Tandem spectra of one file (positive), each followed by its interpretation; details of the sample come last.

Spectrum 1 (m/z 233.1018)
# 50-100%
217.107 151.075 [C9H11O2+] 173.081 [C8H13O4+]
# 20-50%
169.086 [C9H13O3+] 155.070 [C8H11O3+] 105.070 [C8H9+] 123.080 [C8H11O+] 197.080 [C10H13O4+] 111.044 [C6H7O2+]
# 5-20%
95.085 [C7H11+]
ID: C10H17O6+; most likely C10H16O6 as [M+H]+. No structure assigned. Confidence 0.91. Retention time: 5.2 min.

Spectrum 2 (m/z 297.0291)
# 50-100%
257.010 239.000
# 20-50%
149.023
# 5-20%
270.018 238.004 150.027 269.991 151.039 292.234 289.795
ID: Formula candidates: C10H9N4O5S+ (score 0.22, explains 68%). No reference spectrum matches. Retention time: 5.3 min.

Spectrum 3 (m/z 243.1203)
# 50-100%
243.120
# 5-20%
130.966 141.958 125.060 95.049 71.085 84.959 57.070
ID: The ion is C10H20NaO5+. This ion alone may not settle the call. Retention time: 5.3 min.

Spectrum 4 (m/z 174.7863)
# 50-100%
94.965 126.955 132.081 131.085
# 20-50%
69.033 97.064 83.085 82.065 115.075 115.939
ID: No confident formula. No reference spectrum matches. Retention time: 5.4 min.

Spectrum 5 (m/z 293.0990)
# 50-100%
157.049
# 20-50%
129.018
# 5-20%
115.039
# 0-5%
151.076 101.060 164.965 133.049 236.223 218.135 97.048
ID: Fragments with one fitting formula: 157.049 C7H9O4+, 115.039 C5H7O3+. Formula candidates: C13H18NaO6+ (score 0.20, explains 71%). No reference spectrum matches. Retention time: 5.6 min.

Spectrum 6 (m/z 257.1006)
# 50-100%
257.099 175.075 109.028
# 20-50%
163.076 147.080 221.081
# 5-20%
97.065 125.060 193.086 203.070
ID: Losses from the precursor: 3 H2O to 203.070, CH2O2 + H2O to 193.086, C5H8O4 to 125.060. Fragments with one fitting formula: 125.060 C7H9O2+, 109.028 C6H5O2+, 97.065 C6H9O+. Formula candidates: C12H17O6+ (score 0.40, explains 90%). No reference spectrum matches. Retention time: 5.7 min.

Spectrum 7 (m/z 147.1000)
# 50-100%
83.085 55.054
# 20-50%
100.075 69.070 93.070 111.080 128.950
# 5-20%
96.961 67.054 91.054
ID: Fragments with one fitting formula: 100.075 C5H10NO+, 83.085 C6H11+, 69.070 C5H9+, 55.054 C4H7+. No confident formula. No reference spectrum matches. Retention time: 5.8 min.

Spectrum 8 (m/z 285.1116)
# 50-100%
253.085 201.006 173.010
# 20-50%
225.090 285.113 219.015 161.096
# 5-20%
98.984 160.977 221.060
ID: C17H17O4+; most likely C17H16O4 as [M+H]+. No structure assigned. Retention time: 5.8 min.

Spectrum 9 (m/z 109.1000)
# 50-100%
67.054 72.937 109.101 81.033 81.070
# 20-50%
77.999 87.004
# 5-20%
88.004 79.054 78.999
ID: Losses from the precursor: C2H4 to 81.070, C3H6 to 67.054. Fragments with one fitting formula: 81.070 C6H9+, 79.054 C6H7+, 67.054 C5H7+. No confident formula. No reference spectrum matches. Retention time: 5.8 min.

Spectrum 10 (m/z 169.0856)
# 50-100%
128.950 123.080 [C8H11O+] 107.085 [C8H11+] 123.117 95.085 [C7H11+] 93.070 [C7H9+]
# 20-50%
109.101 151.075 [C9H11O2+] 133.101 96.961
ID: C9H13O3+; most likely C9H12O3 as [M+H]+. No structure assigned. Confidence 0.74. Retention time: 5.9 min.

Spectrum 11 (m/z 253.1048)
# 50-100%
217.107 [C10H17O5+] 125.059 [C7H9O2+]
# 20-50%
143.070 [C7H11O3+] 218.110
# 5-20%
69.070 [C5H9+] 253.105 [C11H18NaO5+ (precursor)] 97.064 [C6H9O+] 199.096 [C10H15O4+] 120.057 126.063
ID: C11H18NaO5+; most likely C11H18O5 as [M+Na]+. No structure assigned. This ion alone may not settle the call. Confidence 0.84. Retention time: 5.9 min.

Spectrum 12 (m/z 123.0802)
# 50-100%
70.013 61.007 79.018 [C5H3O+]
# 20-50%
81.070 [C6H9+] 56.965 123.080 [C8H11O+ (precursor)] 79.054 [C6H7+] 95.049 [C6H7O+] 95.085 [C7H11+]
# 5-20%
67.054 [C5H7+]
ID: C8H11O+; most likely C8H10O as [M+H]+. No structure assigned. Confidence 0.99. Retention time: 6.1 min.
Candidates for C8H10O [M+H]+, with the chance of each: 1-Phenylethanol, CC(O)c1ccccc1, p=0.05; 2-Methylbenzyl alcohol, Cc1ccccc1CO, p=0.05; 3-methylbenzyl alcohol, Cc1cccc(CO)c1, p=0.04; none of these, p=0.86

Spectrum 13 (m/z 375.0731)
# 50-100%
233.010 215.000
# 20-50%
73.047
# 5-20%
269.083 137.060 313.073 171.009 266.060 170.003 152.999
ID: Formula candidates: C14H16N4NaO5S+ (score 0.08, explains 77%). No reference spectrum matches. Retention time: 6.2 min.

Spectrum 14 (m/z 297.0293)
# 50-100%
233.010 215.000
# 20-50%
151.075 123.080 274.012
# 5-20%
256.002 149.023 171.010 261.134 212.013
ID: No confident formula. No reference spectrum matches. Retention time: 6.2 min.

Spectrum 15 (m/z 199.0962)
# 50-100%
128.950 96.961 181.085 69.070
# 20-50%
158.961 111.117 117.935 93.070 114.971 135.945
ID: The ion is C10H15O4+. Much of the strong signal is not assigned to this ion. Retention time: 6.2 min.

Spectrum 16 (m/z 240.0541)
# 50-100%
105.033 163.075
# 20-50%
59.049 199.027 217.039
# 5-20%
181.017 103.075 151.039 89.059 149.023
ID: Fragments with one fitting formula: 103.075 C5H11O2+, 89.059 C4H9O2+, 59.049 C3H7O+. No confident formula. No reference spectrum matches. Retention time: 6.3 min.

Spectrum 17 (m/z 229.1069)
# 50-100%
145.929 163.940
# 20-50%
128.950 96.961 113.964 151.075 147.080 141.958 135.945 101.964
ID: C11H17O5+; most likely C11H16O5 as [M+H]+. No structure assigned. Much of the strong signal is not assigned to this ion. Retention time: 6.4 min.

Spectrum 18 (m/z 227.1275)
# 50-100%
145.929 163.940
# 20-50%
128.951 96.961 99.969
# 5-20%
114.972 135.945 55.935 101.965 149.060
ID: Likely inorganic or metal-containing ion. Confidence 0.80. Retention time: 6.4 min.

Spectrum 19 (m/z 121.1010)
# 50-100%
84.960 93.070 [C7H9+]
# 20-50%
91.054 [C7H7+] 121.101 [C9H13+ (precursor)] 105.070 [C8H9+] 104.009 79.054 [C6H7+] 77.038 [C6H5+]
# 5-20%
103.054 95.049
ID: Ion formula probably C9H13+. Confidence 0.53. Retention time: 6.4 min.
Candidates for C9H14O [M+H-H2O]+, with the chance of each: 2-methylocta-3,5,7-trien-2-ol, C=CC=CC=CC(C)(C)O, p=0.05; CC1(C)C=CC=CC1(C)O (in silico), p=0.05; none of these, p=0.90

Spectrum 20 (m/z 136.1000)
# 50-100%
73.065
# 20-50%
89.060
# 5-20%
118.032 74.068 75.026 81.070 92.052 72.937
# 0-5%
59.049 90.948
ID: Fragments with one fitting formula: 81.070 C6H9+. No confident formula. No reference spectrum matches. Retention time: 6.5 min.

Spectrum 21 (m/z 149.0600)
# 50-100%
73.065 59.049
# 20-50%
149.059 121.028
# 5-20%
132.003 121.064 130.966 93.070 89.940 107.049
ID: The ion is C9H9O2+. Retention time: 6.5 min.

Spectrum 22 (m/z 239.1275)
# 50-100%
105.033 [C7H5O+] 163.075 [C10H11O2+]
# 20-50%
59.049 [C3H7O+]
# 5-20%
103.997 161.074 179.070 [C10H11O3+] 102.973 106.084 165.113 159.104
ID: C13H19O4+; most likely C13H18O4 as [M+H]+. No structure assigned. Confidence 0.72. Retention time: 6.5 min.
Candidates for C13H18O4 [M+H]+, with the chance of each: 2-(2-hydroxypropoxy)propyl benzoate, CC(O)COC(C)COC(=O)c1ccccc1, p=0.13; 2-(1-hydroxypropan-2-yloxy)propyl benzoate, CC(CO)OC(C)COC(=O)c1ccccc1, p=0.07; 1-(2-hydroxypropoxy)propan-2-yl benzoate, CC(O)COCC(C)OC(=O)c1ccccc1, p=0.06; none of these, p=0.74

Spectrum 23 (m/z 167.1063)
# 50-100%
84.959 107.085 [C8H11+] 121.101 [C9H13+]
# 20-50%
73.065 [C4H9O+] 93.070 [C7H9+] 167.106 [C10H15O2+ (precursor)]
# 5-20%
149.096 [C10H13O+] 121.064 [C8H9O+] 95.085 [C7H11+] 149.060
ID: C10H15O2+; most likely C10H14O2 as [M+H]+. No structure assigned. Confidence 0.78. Retention time: 6.6 min.
Candidates for C10H14O2 [M+H]+, with the chance of each: C=C(C)C1CC(=O)C2(C)OC2C1, p=0.17; Nepetalactone, CC1=COC(=O)C2C(C)CCC12, p=0.11; Wine lactone, CC1=CC2OC(=O)C(C)C2CC1, p=0.07; none of these, p=0.65

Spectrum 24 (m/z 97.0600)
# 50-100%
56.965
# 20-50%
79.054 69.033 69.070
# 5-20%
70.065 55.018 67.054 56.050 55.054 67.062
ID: No confident formula. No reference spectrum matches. Retention time: 6.6 min.

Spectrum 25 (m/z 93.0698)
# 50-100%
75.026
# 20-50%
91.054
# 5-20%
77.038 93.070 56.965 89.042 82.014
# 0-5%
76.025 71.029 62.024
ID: The ion is C7H9+. Much of the strong signal is not assigned to this ion. Retention time: 6.6 min.

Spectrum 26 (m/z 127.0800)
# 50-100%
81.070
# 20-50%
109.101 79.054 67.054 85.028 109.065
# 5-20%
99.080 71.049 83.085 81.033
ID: No confident formula. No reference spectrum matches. Retention time: 6.7 min.

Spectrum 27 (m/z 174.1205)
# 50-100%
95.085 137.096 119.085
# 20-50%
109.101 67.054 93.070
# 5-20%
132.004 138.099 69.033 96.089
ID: C9H17O3+; most likely C9H16O3 as [M+H]+. No structure assigned. What was isolated is the M+1 isotope of that ion. Confidence 0.90. Retention time: 6.7 min.

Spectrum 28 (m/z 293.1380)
# 50-100%
157.049 [C7H9O4+]
# 20-50%
115.039 [C5H7O3+] 129.018 [C5H5O4+]
# 5-20%
191.070 [C11H11O3+]
# 0-5%
151.076 [C9H11O2+] 201.007 192.054 219.018 85.028 101.059
ID: Ion formula probably C16H21O5+. Confidence 0.77. Retention time: 6.7 min.

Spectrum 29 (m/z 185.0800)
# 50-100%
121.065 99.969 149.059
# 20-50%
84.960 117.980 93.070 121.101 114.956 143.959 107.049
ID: C9H13O4+; most likely C9H12O4 as [M+H]+. No structure assigned. Retention time: 6.8 min.

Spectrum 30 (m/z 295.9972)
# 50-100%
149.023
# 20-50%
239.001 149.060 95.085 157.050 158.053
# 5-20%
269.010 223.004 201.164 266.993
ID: Fragments with one fitting formula: 95.085 C7H11+. No confident formula. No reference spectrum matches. Retention time: 6.8 min.

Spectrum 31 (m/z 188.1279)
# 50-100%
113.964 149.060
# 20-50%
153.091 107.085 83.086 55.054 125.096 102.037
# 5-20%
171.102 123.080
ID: The ion is C9H18NO3+. Retention time: 6.8 min.

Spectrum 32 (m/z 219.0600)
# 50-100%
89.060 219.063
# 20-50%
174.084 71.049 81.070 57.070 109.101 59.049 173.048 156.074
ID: Fragments with one fitting formula: 89.060 C4H9O2+, 59.049 C3H7O+. Possible markers: 89.060 (polyethylene glycol unit). No confident formula. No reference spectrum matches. Retention time: 6.8 min.

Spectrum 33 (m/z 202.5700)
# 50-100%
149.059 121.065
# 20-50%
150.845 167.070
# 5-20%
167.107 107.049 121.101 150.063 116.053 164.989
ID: No confident formula. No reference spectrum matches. Retention time: 6.9 min.

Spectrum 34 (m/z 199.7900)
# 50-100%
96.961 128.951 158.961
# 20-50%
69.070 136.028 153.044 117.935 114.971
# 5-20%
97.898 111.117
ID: No confident formula. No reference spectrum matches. Retention time: 6.9 min.

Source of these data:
Listed for the study as a whole: Bacteria, Fungi
Instrument: Q Exactive Plus
Study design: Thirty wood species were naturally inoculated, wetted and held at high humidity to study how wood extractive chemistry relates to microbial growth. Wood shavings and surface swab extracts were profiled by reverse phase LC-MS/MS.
Material: wood shavings extract
Method: reverse phase LC-MS/MS, Q Exactive Plus
Extract: 50% methanol soak
Dataset: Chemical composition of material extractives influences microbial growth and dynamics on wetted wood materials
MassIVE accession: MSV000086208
